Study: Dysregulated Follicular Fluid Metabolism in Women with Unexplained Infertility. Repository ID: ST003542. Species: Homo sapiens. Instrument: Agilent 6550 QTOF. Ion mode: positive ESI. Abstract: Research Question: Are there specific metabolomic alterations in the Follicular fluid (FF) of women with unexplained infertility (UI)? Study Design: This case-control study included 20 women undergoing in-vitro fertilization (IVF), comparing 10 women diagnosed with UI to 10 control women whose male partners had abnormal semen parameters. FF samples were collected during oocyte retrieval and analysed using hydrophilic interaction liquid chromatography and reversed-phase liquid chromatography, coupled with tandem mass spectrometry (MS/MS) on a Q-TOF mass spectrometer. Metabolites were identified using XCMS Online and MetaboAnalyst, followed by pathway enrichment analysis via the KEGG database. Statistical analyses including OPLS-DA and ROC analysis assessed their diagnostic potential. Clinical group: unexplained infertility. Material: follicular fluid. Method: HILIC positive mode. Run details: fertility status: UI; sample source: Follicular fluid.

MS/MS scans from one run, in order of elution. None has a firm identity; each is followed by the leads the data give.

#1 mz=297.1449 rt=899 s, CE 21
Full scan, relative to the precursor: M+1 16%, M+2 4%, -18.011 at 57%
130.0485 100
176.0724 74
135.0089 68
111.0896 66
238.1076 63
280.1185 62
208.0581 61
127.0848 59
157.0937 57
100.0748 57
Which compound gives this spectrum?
Losses from the precursor: NH3 to 280.1185. Fragments with one fitting formula: 130.0485 C5H8NO3+.

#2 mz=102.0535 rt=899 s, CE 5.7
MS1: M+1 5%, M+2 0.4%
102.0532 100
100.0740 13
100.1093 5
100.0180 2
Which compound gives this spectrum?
Composition C4H8NO2+; not identified further. Possibly formed in the source.

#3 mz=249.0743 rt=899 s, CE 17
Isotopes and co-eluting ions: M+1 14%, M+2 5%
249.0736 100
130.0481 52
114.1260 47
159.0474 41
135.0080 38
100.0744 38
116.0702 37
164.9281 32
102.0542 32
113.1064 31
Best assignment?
Fragments with one fitting formula: 130.0481 C5H8NO3+, 116.0702 C5H10NO2+, 113.1064 C6H13N2+, 102.0542 C4H8NO2+.
